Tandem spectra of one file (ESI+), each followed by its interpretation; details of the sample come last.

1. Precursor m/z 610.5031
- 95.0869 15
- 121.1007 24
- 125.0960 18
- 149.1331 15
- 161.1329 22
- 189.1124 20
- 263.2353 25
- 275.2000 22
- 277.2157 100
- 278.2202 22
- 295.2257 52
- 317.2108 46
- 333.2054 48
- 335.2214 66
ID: Fragments with one fitting formula: 161.1329 C12H17+, 149.1331 C11H17+, 125.0960 C8H13O+. Retention 569 s.

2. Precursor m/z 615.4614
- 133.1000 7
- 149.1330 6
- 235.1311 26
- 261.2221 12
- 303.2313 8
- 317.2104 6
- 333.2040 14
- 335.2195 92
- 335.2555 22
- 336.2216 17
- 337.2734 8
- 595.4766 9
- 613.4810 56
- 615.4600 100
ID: Best ion formula, uncertain: C36H64NaO6+. This scan alone may not settle the call. Retention 576 s.
Peak assignments: 615.4600: C36H64NaO6+ (precursor) | 337.2734: C21H37O3+ | 335.2555: C19H36NaO3+ | 335.2195: C18H32NaO4+ | 333.2040: C18H30NaO4+ | 317.2104: C20H29O3+ | 303.2313: C20H31O2+ | 261.2221: C18H29O+ | 235.1311: C12H20NaO3+ | 149.1330: C11H17+

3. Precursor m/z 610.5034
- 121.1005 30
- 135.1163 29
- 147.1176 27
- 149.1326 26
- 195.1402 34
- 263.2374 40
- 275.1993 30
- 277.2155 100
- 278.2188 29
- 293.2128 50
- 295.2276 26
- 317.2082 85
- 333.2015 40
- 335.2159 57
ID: Best ion formula, uncertain: C36H68NO6+. This scan alone may not settle the call. Retention 579 s.

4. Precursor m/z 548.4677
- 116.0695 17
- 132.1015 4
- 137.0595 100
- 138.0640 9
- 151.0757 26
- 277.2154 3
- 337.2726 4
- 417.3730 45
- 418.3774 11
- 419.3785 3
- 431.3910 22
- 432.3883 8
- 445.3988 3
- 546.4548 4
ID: Best ion formula, uncertain: C34H62NO4+. Retention 579 s.
Peak assignments: 417.3730: C28H49O2+ | 151.0757: C9H11O2+ | 137.0595: C8H9O2+ | 132.1015: C6H14NO2+

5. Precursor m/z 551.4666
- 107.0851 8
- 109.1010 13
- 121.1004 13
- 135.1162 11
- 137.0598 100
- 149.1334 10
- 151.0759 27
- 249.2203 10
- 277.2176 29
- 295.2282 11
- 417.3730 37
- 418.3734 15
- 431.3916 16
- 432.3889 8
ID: Best ion formula, uncertain: C34H63O5+. This spectrum alone may not be enough to confirm it. Retention 582 s.
Peak assignments: 417.3730: C28H49O2+ | 151.0759: C9H11O2+ | 149.1334: C11H17+ | 137.0598: C8H9O2+ | 135.1162: C10H15+ | 121.1004: C9H13+ | 109.1010: C8H13+ | 107.0851: C8H11+

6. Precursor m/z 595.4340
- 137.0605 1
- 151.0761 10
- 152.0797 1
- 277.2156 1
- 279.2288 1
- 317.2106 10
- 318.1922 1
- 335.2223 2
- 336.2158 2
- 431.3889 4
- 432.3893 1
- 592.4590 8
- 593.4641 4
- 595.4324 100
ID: Fragments with one fitting formula: 151.0761 C9H11O2+. Retention 582 s.

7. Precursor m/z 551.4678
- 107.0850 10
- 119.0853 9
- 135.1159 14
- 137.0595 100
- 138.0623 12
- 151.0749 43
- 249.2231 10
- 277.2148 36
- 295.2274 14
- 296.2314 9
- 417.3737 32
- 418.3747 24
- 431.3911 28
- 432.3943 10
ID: Fragments with one fitting formula: 119.0853 C9H11+. Retention 584 s.

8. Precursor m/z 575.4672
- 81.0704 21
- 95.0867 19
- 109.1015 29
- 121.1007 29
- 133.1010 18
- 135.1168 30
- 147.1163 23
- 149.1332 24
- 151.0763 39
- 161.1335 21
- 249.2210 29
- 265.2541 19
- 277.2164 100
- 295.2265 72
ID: Fragments with one fitting formula: 149.1332 C11H17+, 135.1168 C10H15+, 133.1010 C10H13+, 109.1015 C8H13+, 81.0704 C6H9+. Retention 588 s.

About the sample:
Source given for the study: food metagenome
MS platform: maXis
Study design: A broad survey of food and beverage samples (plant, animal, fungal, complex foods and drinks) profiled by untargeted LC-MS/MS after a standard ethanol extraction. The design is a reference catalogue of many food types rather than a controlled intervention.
Material: Quinoa_raw
Extract: ethanol-water (19:1)
Setting: solid material, frozen
Method: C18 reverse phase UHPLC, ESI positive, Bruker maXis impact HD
Food category: food_source_plant
Dataset: GFOP - Food - Beverage - Data set 1
Repository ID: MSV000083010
